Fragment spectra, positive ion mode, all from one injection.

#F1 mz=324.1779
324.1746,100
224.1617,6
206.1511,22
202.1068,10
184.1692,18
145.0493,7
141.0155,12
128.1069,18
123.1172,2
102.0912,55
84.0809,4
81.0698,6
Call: Candidate ion formulas, none certain: C15H27NNaO5+ (90% of fragment height). tR 4.2 min.

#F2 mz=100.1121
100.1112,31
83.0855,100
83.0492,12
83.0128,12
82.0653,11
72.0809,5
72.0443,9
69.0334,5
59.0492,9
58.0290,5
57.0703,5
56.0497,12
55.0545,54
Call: Losses from the precursor: NH3 to 83.0855, C2H7N to 55.0545. Main product ions: 83.0855 C6H11+, 56.0497 C3H6N+, 55.0545 C4H7+. [M+H]+ of C6H13N; best candidate, uncertain: Cyclohexylamine, NC1CCCCC1. tR 4.2 min.
Structure candidates for C6H13N [M+H]+, most likely first: Cyclohexylamine, NC1CCCCC1 0.62; other 0.38

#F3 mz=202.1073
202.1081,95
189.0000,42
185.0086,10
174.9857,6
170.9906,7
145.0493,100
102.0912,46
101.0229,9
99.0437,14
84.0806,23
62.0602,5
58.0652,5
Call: Fragment formulas: 145.0493 C6H9O4+, 102.0912 C5H12NO+. Best ion formula, uncertain: C9H16NO4+. Possibly formed in the source. tR 4.2 min.

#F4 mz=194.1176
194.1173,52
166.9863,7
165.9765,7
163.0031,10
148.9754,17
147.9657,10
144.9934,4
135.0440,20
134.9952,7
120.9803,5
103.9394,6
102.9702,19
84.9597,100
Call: Losses from the precursor: C3H9N to 135.0440. Best ion formula, uncertain: C11H16NO2+. This spectrum alone may not be enough to confirm it. Much of the strong signal is not assigned to this ion. tR 4.2 min.

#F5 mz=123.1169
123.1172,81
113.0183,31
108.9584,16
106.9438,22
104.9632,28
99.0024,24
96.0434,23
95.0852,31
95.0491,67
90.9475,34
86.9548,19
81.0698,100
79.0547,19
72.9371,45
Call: Losses from the precursor: C2H4 to 95.0852, C3H6 to 81.0698. Fragments: 95.0852 C7H11+, 81.0698 C6H9+, 79.0547 C6H7+. Best ion formula, uncertain: C9H15+. Possibly formed in the source. tR 4.2 min.

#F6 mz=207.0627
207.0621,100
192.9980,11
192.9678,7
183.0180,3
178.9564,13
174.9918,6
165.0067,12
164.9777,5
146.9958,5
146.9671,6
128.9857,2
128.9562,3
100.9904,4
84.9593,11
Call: Best ion formula, uncertain: C9H12NaO4+. This ion alone may not settle the call. tR 4.2 min.

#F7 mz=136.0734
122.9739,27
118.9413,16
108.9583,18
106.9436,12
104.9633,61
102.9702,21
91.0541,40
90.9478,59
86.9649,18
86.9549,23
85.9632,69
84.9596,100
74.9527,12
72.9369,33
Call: Reads as inorganic or metal-containing ion. tR 4.2 min.

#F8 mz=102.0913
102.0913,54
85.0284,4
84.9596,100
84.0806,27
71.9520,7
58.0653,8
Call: Losses from the precursor: H2O to 84.0806. Fragment formulas: 84.0806 C5H10N+, 58.0653 C3H8N+. Best ion formula, uncertain: C5H12NO+. Much of the strong signal is not assigned to this ion. tR 4.2 min.

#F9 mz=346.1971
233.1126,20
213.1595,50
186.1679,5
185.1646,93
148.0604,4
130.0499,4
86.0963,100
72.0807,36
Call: Fragment formulas: 233.1126 C9H17N2O5+, 213.1595 C11H21N2O2+, 185.1646 C10H21N2O+, 148.0604 C5H10NO4+, 86.0963 C5H12N+, 72.0807 C4H10N+. Ion C15H28N3O6+, likely [M+H]+ of C15H27N3O6; structure open. Likely class: Polypeptides. tR 4.1 min.
Structure candidates for C15H27N3O6 [M+H]+, most likely first: Leu-Val-Asp, CC(C)CC(N)C(=O)NC(C(=O)NC(CC(=O)O)C(=O)O)C(C)C 0.30; Ile-Val-Asp, CCC(C)C(N)C(=O)NC(C(=O)NC(CC(=O)O)C(=O)O)C(C)C 0.10; other 0.60

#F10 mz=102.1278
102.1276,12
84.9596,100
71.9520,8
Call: The ion is C6H16N+. Much of the strong signal is not assigned to this ion. tR 4.0 min.

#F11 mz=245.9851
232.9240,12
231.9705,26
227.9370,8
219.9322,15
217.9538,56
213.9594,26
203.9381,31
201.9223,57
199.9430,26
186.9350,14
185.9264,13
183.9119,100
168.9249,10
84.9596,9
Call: Reads as inorganic or metal-containing ion. tR 4.0 min.

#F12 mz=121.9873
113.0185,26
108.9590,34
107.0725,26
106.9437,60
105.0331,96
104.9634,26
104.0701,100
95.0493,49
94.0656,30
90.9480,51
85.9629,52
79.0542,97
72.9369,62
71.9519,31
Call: No confident match or formula. tR 4.3 min.

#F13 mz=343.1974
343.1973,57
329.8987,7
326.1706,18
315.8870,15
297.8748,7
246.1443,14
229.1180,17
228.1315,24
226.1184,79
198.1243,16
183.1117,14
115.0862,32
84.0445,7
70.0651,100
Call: Losses from the precursor: NH3 to 326.1706. Assigned ions: 226.1184 C10H16N3O3+, 70.0651 C4H8N+. Likely Pro-Gln-Val, CC(C)C(NC(=O)C(CCC(N)=O)NC(=O)C1CCCN1)C(=O)O or a close isomer (C15H26N4O5, [M+H]+). Likely class: Carboxylic acids and derivatives. tR 4.1 min.
Structure candidates for C15H26N4O5 [M+H]+, most likely first: Pro-Gln-Val, CC(C)C(NC(=O)C(CCC(N)=O)NC(=O)C1CCCN1)C(=O)O 0.72; other 0.28

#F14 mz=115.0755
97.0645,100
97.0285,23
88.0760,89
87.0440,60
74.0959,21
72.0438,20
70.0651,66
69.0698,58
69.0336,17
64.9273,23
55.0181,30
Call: Losses from the precursor: H2O to 97.0645, C2H4 to 87.0440, CH2O2 to 69.0698, C2H6O to 69.0336. tR 4.0 min.

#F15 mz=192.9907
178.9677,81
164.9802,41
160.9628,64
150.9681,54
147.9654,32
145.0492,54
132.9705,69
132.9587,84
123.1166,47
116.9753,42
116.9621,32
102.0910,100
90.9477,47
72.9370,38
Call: Reads as inorganic or metal-containing ion. tR 4.3 min.

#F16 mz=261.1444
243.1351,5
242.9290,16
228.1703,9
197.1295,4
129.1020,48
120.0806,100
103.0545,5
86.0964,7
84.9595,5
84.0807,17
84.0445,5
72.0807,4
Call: Losses from the precursor: C5H8O4 to 129.1020. Main product ions: 129.1020 C6H13N2O+, 120.0806 C8H10N+, 103.0545 C8H7+, 86.0964 C5H12N+, 84.0807 C5H10N+, 84.0445 C4H6NO+. Ion C11H21N2O5+, likely [M+H]+ of C11H20N2O5; structure open. Likely class: Carboxylic acids and derivatives. tR 4.0 min.
Structure candidates for C11H20N2O5 [M+H]+, most likely first: glutamylisoleucine, CCC(C)C(NC(=O)C(N)CCC(=O)O)C(=O)O 0.14; other 0.86

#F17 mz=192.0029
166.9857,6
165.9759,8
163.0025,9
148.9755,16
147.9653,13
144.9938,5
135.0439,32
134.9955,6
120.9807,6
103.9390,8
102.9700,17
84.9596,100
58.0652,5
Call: Reads as inorganic or metal-containing ion. tR 4.0 min.

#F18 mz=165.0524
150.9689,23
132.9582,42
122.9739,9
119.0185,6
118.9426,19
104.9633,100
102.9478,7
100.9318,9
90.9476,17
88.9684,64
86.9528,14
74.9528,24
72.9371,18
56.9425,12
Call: Reads as inorganic or metal-containing ion. tR 4.1 min.

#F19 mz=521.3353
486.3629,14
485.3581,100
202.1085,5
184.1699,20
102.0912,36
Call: Losses from the precursor: HCl to 485.3581. tR 4.2 min.

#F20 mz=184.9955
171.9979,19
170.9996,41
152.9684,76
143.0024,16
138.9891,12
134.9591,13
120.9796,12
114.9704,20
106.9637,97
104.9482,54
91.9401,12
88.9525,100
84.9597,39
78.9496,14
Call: Reads as inorganic or metal-containing ion. tR 4.2 min.

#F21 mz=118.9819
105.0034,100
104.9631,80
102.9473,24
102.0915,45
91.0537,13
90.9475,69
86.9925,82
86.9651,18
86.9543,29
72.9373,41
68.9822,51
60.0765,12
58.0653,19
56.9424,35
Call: Reads as inorganic or metal-containing ion. This scan alone may not settle the call. tR 4.1 min.

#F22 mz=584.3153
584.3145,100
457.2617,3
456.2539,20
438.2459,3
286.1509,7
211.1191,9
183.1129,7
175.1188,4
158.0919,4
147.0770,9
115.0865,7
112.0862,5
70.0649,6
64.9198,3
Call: Assigned ions: 211.1191 C9H15N4O2+, 147.0770 C5H11N2O3+. Ion C24H42N9O8+, likely [M+H]+ of C24H41N9O8; structure open. Likely class: Polypeptides. tR 4.1 min.
Structure candidates for C24H41N9O8 [M+H]+, most likely first: CC(NC(=O)C(NC(=O)C1CCC(=O)N1)C(C)C)C(=O)NC(CCCNC(=N)N)C(=O)NC(CCC(N)=O)C(=O)O (in silico) 0.15; other 0.85

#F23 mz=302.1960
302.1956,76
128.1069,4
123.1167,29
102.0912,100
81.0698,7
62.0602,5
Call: Fragment formulas: 123.1167 C9H15+, 102.0912 C5H12NO+, 81.0698 C6H9+, 62.0602 C2H8NO+. [M+H]+ of C15H27NO5; best candidate, uncertain: CC1(C)CC(OC(=O)CCC(=O)O)CC(C)(C)N1CCO. tR 4.2 min.
Structure candidates for C15H27NO5 [M+H]+, most likely first: CC1(C)CC(OC(=O)CCC(=O)O)CC(C)(C)N1CCO 0.55; CC1(C)CC(O)CC(C)(C)N1CCOC(=O)CCC(=O)O 0.07; CCON1C(C)(C)CC(OC(=O)CCC(=O)O)CC1(C)C 0.03; other 0.35

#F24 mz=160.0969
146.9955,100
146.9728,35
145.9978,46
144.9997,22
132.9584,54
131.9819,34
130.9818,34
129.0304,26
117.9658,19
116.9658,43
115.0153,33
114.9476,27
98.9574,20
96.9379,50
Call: The ion is C7H14NO3+. This scan alone may not settle the call. Much of the strong signal is not assigned to this ion. tR 4.2 min.

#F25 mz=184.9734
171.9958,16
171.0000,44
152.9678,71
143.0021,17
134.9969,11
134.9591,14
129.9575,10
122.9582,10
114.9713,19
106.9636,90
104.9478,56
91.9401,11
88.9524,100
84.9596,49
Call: Reads as inorganic or metal-containing ion. tR 4.1 min.

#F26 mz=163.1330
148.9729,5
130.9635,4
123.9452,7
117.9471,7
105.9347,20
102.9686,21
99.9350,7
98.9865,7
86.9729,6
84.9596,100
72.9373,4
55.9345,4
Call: Reads as inorganic or metal-containing ion. tR 4.0 min.

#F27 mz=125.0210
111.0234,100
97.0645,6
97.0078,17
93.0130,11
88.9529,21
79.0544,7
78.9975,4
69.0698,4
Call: No confident match or formula. tR 4.2 min.

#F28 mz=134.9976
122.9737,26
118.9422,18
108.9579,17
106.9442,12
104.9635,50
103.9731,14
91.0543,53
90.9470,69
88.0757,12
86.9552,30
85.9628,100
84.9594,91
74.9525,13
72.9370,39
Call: Reads as inorganic or metal-containing ion. tR 4.1 min.

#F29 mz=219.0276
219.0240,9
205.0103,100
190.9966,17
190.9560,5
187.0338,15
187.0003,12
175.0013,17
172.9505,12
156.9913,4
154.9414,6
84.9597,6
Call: Losses from the precursor: C2H4 to 190.9966, CH4O to 187.0003. tR 4.1 min.

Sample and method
Sample origin: Mus musculus
MS platform: Q Exactive HF
Material: pancreatic islets
Dataset: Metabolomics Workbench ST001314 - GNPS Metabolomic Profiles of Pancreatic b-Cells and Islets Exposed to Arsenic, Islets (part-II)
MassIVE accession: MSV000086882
